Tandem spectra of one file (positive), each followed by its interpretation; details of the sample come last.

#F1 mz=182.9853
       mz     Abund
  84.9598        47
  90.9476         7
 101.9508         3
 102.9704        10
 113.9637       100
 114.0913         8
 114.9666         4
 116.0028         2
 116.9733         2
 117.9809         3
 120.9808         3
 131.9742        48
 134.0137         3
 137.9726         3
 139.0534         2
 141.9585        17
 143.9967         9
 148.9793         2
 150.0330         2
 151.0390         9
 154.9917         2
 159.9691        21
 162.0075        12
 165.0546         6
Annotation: Likely inorganic or metal-containing ion. Retention time: 3.5 min.

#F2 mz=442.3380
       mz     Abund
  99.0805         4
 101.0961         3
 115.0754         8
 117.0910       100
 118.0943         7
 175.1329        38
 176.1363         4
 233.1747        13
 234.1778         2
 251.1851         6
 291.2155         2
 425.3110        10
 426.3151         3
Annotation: Likely PPG (7), CC(O)COC(C)COC(C)COC(C)COC(C)COC(C)COC(C)CO (C21H44O8, [M+NH4]+). Likely class: Organooxygen compounds. Retention time: 3.5 min.
Ranked candidates for C21H44O8 [M+NH4]+: PPG (7), CC(O)COC(C)COC(C)COC(C)COC(C)COC(C)COC(C)CO (76%); CC(O)COCC(C)OCC(C)OCC(C)OCC(C)OCC(C)OCC(C)O (4%); other (20%)
Assigned peaks: 425.3110 C21H45O8+ loss of NH3; 251.1851 C12H27O5+ loss of C9H21NO3; 233.1747 C12H25O4+; 175.1329 C9H19O3+; 117.0910 C6H13O2+; 115.0754 C6H11O2+

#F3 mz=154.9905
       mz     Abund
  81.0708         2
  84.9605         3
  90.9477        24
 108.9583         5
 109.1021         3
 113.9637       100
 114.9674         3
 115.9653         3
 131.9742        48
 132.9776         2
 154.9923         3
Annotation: Likely inorganic or metal-containing ion. Retention time: 3.6 min.

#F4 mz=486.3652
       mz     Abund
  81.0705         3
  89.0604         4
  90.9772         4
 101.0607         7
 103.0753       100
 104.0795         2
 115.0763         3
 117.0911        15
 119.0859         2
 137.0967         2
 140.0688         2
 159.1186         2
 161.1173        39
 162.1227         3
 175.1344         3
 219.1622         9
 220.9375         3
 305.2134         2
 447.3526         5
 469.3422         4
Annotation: C23H52NO9+; most likely C23H48O9 as [M+NH4]+. No structure assigned. A better scan would help confirm this. Retention time: 3.6 min.
Assigned peaks: 161.1173 C8H17O3+; 117.0911 C6H13O2+; 103.0753 C5H11O2+; 101.0607 C5H9O2+

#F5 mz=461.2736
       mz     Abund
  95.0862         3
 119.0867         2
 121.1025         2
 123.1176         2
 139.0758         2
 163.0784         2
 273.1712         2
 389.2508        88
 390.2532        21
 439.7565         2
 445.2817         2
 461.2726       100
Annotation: Tentatively CCCCCCOCCOCCOCCOCCOCCOCCOCCC(=O)O or a related isomer (C21H42O9, [M+Na]+). Likely class: Carboxylic acids and derivatives. Retention time: 3.6 min.
Ranked candidates for C21H42O9 [M+Na]+: CCCCCCOCCOCCOCCOCCOCCOCCOCCC(=O)O (38%); CC(O)COC(C)COC(C)COC(C)COC(C)COC(C)COCCC(=O)O (17%); CC(O)COC(C)COC(C)COC(C)COC(C)COC(C)COC(C)C(=O)O (in silico) (3%); other (42%)

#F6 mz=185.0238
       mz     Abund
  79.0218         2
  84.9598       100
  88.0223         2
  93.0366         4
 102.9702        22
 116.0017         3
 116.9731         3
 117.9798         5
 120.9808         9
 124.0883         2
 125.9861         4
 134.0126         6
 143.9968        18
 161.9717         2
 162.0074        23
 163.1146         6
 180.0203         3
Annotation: Reads as calcium adduct ion (CaC5H9N2O3+). Retention time: 3.6 min.

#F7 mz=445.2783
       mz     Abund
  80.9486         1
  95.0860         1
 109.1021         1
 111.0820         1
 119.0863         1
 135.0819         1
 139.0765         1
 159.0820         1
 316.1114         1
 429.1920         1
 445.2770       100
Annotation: Composition C21H42NaO8+; not identified further. Another ion of the same compound would help confirm this. Retention time: 3.6 min.

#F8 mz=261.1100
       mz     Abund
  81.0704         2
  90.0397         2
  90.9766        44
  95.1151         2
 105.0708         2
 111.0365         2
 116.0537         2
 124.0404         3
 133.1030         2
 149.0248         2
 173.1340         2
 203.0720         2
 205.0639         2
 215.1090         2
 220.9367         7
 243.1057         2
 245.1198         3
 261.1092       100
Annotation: Likely inorganic or metal-containing ion. Retention time: 3.6 min.

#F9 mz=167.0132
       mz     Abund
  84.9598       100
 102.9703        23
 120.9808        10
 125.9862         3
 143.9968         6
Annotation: Likely inorganic or metal-containing ion. Retention time: 3.7 min.

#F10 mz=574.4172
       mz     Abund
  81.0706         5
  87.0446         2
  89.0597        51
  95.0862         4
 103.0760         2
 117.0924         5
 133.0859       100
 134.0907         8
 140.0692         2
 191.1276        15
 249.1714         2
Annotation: C27H60NO11+; most likely C27H56O11 as [M+NH4]+. No structure assigned. Likely class: Organooxygen compounds. Retention time: 3.7 min.
Ranked candidates for C27H56O11 [M+NH4]+: CC(CO)OCC(C)OCC(C)OCC(C)OCC(C)OCC(C)OCC(C)OCCOCCOCCO (in silico) (14%); other (86%)
Assigned peaks: 191.1276 C9H19O4+; 133.0859 C6H13O3+; 95.0862 C7H11+; 89.0597 C4H9O2+; 81.0706 C6H9+

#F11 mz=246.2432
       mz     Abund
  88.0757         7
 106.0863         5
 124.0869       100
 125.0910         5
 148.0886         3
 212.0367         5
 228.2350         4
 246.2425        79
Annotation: Composition C14H32NO2+; not identified further. Retention time: 3.7 min.

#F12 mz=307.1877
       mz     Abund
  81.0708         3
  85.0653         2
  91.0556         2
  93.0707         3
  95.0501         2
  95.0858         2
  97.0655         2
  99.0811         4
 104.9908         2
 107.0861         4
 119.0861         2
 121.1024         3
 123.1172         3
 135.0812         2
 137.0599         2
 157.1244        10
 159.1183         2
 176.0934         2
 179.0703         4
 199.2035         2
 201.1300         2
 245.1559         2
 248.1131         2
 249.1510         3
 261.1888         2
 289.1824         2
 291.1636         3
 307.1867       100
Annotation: C16H28NaO4+; most likely C16H28O4 as [M+Na]+. No structure assigned. A better scan would help confirm this. Retention time: 3.7 min.
Assigned peaks: 307.1867 C16H28NaO4+ (precursor); 137.0599 C8H9O2+ loss of C8H19NaO2; 135.0812 C9H11O+ loss of C7H17NaO3; 123.1172 C9H15+ loss of C7H13NaO4; 121.1024 C9H13+ loss of C7H15NaO4; 119.0861 C9H11+ loss of C7H17NaO4; 107.0861 C8H11+; 99.0811 C6H11O+; 97.0655 C6H9O+; 95.0858 C7H11+; 95.0501 C6H7O+; 93.0707 C7H9+; 91.0556 C7H7+; 85.0653 C5H9O+; 81.0708 C6H9+

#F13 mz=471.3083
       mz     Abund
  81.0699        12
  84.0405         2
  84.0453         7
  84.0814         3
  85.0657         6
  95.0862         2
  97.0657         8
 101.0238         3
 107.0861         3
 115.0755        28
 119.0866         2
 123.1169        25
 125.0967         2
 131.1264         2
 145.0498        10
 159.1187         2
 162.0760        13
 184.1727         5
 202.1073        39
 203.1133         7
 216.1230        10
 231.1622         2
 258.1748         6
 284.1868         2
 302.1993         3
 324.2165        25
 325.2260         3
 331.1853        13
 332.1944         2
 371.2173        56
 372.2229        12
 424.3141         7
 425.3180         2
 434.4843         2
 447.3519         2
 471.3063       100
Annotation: Tentative composition C24H43N2O7+. A better scan would help confirm this. Retention time: 3.7 min.
Assigned peaks: 471.3063 C24H43N2O7+ (precursor); 371.2173 C18H31N2O6+ loss of C6H12O; 331.1853 C15H27N2O6+ loss of C9H16O; 325.2260 C21H29N2O+ loss of C3H14O6; 324.2165 C18H30NO4+ loss of C6H13NO3; 284.1868 C15H26NO4+ loss of C9H17NO3; 216.1230 C10H18NO4+; 202.1073 C9H16NO4+; 162.0760 C6H12NO4+; 145.0498 C6H9O4+; 123.1169 C9H15+; 115.0755 C6H11O2+; 107.0861 C8H11+; 101.0238 C4H5O3+; 97.0657 C6H9O+; 85.0657 C5H9O+; 84.0814 C5H10N+; 84.0453 C4H6NO+; 81.0699 C6H9+

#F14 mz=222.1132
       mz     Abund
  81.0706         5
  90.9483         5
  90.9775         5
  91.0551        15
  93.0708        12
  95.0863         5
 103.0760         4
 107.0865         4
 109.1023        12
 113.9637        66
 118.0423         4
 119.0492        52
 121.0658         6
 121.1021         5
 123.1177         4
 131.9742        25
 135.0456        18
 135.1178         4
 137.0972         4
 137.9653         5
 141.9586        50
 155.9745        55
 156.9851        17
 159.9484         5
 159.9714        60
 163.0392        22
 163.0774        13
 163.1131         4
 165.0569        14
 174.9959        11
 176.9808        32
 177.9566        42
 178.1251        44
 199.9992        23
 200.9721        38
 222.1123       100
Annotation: Tentative composition C12H16NO3+. Much of the strong signal is not assigned to this ion. Retention time: 3.7 min.

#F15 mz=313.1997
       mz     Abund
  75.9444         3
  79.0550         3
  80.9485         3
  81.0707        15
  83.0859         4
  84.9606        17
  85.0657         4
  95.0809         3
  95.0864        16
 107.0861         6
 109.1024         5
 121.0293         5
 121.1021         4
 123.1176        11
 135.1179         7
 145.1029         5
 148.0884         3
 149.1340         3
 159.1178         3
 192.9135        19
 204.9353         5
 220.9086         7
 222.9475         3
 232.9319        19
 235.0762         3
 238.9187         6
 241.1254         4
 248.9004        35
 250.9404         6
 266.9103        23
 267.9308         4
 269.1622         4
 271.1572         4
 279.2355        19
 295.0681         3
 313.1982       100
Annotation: Tentative composition C17H29O5+. The call may need more than this one scan. Retention time: 3.7 min.

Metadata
Organism or sample type: Zea mays with Bacillus subtilis
Acquired on: Q-Exactive
Preparation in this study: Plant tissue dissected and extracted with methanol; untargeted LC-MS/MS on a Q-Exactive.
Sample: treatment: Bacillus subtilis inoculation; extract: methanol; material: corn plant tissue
Title: Corn-Bacillus Interaction V
